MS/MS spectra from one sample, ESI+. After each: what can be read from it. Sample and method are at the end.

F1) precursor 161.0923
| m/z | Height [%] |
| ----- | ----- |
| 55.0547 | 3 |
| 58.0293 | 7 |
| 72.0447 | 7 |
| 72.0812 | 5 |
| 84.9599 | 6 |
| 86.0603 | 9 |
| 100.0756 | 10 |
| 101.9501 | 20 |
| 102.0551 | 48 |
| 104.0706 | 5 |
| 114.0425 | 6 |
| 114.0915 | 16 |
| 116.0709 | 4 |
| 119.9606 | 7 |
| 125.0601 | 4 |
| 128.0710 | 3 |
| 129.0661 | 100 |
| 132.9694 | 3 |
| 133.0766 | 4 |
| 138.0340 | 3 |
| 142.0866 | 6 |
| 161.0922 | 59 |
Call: Ion C6H13N2O3+, likely [M+H]+ of C6H12N2O3; structure open. It comes off at 44 s.
Assigned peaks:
- 161.0922 precursor
- 129.0661 C5H9N2O2+ (loss of CH4O)
- 116.0709 C5H10NO2+ (loss of CH3NO)
- 104.0706 C4H10NO2+ (loss of C2H3NO)
- 102.0551 C4H8NO2+ (loss of C2H5NO)
- 100.0756 C5H10NO+ (loss of CH3NO2)
- 86.0603 C4H8NO+ (loss of C2H5NO2)
- 72.0812 C4H10N+ (loss of C2H3NO3)
- 72.0447 C3H6NO+ (loss of C3H7NO2)
- 58.0293 C2H4NO+

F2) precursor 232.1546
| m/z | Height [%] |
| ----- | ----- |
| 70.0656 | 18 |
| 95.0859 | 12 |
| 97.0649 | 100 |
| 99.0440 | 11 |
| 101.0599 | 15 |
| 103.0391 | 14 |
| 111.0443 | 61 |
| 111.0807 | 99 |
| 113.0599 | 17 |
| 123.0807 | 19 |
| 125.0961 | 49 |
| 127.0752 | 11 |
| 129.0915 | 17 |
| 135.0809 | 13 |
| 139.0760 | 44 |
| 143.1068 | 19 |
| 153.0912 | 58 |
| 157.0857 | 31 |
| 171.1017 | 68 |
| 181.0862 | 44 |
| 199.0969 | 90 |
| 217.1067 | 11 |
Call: Ion C11H22NO4+, likely [M+NH4]+ of C11H18O4; structure open. It comes off at 138 s.
Assigned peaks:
- 171.1017 C9H15O3+ (loss of C2H7NO)
- 157.0857 C8H13O3+ (loss of C3H9NO)
- 153.0912 C9H13O2+ (loss of C2H9NO2)
- 143.1068 C8H15O2+ (loss of C3H7NO2)
- 139.0760 C8H11O2+ (loss of C3H11NO2)
- 135.0809 C9H11O+ (loss of C2H11NO3)
- 129.0915 C7H13O2+
- 127.0752 C7H11O2+
- 125.0961 C8H13O+
- 113.0599 C6H9O2+
- 111.0807 C7H11O+
- 111.0443 C6H7O2+
- 103.0391 C4H7O3+
- 101.0599 C5H9O2+
- 99.0440 C5H7O2+
- 97.0649 C6H9O+
- 95.0859 C7H11+

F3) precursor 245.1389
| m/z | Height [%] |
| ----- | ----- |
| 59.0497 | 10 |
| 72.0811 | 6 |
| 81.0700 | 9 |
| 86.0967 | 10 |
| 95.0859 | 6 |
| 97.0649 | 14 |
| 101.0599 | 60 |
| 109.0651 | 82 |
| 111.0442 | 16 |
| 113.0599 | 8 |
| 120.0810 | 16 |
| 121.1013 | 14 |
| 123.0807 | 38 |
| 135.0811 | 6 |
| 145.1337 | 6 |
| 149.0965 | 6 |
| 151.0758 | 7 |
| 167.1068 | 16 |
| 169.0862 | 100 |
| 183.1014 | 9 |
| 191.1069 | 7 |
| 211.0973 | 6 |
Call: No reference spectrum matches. Ranked ion formulas (unconfirmed): C12H21O5+ 0.66. The first would be C12H20O5 as [M+H]+. If C12H21O5+: assigned ions: 211.0973 C11H15O4+, 191.1069 C12H15O2+, 183.1014 C10H15O3+, 169.0862 C9H13O3+, 167.1068 C10H15O2+, 151.0758 C9H11O2+, 149.0965 C10H13O+, 135.0811 C9H11O+, 121.1013 C9H13+, 113.0599 C6H9O2+, 111.0442 C6H7O2+, 109.0651 C7H9O+, 101.0599 C5H9O2+, 97.0649 C6H9O+, 95.0859 C7H11+, 81.0700 C6H9+, 59.0497 C3H7O+. It comes off at 139 s.

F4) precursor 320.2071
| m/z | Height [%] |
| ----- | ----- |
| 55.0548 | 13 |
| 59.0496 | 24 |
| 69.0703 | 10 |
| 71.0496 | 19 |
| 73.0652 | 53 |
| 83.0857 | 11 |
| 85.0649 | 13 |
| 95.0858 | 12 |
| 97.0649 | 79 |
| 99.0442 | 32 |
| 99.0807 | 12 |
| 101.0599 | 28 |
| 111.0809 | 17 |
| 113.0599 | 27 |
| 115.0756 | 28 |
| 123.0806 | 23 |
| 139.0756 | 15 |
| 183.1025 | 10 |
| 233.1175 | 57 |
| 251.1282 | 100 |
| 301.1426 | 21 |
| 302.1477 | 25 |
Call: Ion formula probably C15H30NO6+. It comes off at 314 s.
Assigned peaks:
- 139.0756 C8H11O2+
- 115.0756 C6H11O2+
- 113.0599 C6H9O2+
- 111.0809 C7H11O+
- 101.0599 C5H9O2+
- 99.0807 C6H11O+
- 99.0442 C5H7O2+
- 97.0649 C6H9O+
- 95.0858 C7H11+
- 85.0649 C5H9O+
- 83.0857 C6H11+
- 73.0652 C4H9O+
- 71.0496 C4H7O+
- 69.0703 C5H9+
- 59.0496 C3H7O+
- 55.0548 C4H7+

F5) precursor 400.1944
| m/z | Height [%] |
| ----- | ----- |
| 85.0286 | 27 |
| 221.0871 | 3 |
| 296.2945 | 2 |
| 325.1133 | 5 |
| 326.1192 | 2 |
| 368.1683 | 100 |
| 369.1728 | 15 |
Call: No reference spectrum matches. Ranked ion formulas (unconfirmed): C23H30NO3S+ 0.87. The first would be C23H29NO3S as [M+H]+. If C23H30NO3S+: fragments: 368.1683 C22H26NO2S+, 85.0286 C4H5O2+. Precursor loses CH4O to 368.1683. It comes off at 352 s.

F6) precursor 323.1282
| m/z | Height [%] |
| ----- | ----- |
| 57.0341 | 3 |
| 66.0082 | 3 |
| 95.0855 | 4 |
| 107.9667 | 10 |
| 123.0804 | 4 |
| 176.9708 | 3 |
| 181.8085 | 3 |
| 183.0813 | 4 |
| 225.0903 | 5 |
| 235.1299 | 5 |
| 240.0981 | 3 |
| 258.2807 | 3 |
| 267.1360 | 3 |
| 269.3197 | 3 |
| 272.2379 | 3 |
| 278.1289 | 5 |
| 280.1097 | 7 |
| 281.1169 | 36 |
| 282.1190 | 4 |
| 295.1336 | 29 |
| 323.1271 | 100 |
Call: The ion is C20H19O4+. This scan alone may not settle the call. It comes off at 373 s.
Assigned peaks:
- 323.1271 precursor
- 295.1336 C19H19O3+ (loss of CO)
- 281.1169 C18H17O3+ (loss of C2H2O)
- 280.1097 C18H16O3+•
- 183.0813 C13H11O+
- 95.0855 C7H11+
- 57.0341 C3H5O+
Chance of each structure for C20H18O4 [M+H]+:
- 0.14 COc1ccc(-c2ccc3c(c2)CCCC3=O)c2c1OCC(=O)C2
- 0.07 CC(=O)Oc1ccc2c3c(ccc2c1)C1CCC(=O)C1(C)CC3=O
- 0.79 something else

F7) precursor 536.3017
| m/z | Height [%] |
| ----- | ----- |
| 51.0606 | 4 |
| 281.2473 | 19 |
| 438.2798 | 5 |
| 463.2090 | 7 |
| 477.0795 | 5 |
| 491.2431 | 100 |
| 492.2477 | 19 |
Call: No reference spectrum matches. Ranked ion formulas (unconfirmed): C32H42NO6+ 0.45. It comes off at 421 s.

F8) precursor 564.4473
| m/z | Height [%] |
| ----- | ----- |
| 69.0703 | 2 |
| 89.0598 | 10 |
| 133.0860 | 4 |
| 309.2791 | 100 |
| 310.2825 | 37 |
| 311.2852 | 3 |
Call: [M+NH4]+ of C30H58O8; a weak lead is CCCCCCCCC=CCCCCCCCC(=O)OCCOCCOCCOCCOCCOCCO or something close to it. Likely class: Fatty Acyls. It comes off at 451 s.
Assigned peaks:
- 309.2791 C20H37O2+
Chance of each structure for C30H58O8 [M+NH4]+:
- 0.67 CCCCCCCCC=CCCCCCCCC(=O)OCCOCCOCCOCCOCCOCCO
- 0.33 something else

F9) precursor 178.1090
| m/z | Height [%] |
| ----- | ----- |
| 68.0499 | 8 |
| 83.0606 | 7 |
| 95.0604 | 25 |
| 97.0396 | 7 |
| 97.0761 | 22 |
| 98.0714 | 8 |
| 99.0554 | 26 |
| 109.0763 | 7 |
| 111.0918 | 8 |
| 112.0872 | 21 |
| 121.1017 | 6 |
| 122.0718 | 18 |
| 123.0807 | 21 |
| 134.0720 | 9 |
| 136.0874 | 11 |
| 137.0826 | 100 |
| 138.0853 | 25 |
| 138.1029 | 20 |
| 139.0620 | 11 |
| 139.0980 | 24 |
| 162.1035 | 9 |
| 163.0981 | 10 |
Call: Ion formula probably C8H12N5+. It comes off at 602 s.
Assigned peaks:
- 139.0980 C6H11N4+ (loss of C2HN)
- 138.1029 C7H12N3+ (loss of CN2)
- 137.0826 C6H9N4+ (loss of C2H3N)
- 136.0874 C7H10N3+ (loss of CH2N2)
- 134.0720 C7H8N3+ (loss of CH4N2)
- 122.0718 C6H8N3+ (loss of C2H4N2)
- 112.0872 C5H10N3+ (loss of C3H2N2)
- 111.0918 C6H11N2+ (loss of C2HN3)
- 109.0763 C6H9N2+ (loss of C2H3N3)
- 98.0714 C4H8N3+ (loss of C4H4N2)
- 97.0761 C5H9N2+ (loss of C3H3N3)
- 95.0604 C5H7N2+ (loss of C3H5N3)
- 83.0606 C4H7N2+ (loss of C4H5N3)
- 68.0499 C4H6N+

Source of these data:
Sample origin: Homo sapiens
Acquired on: Q Exactive
Study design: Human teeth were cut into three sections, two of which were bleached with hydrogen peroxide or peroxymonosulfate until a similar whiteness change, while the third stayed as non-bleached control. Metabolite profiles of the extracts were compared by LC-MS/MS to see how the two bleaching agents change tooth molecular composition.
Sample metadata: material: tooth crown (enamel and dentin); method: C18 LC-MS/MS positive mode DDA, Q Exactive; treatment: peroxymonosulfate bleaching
Project: phase 3 300 human teeth samples
MassIVE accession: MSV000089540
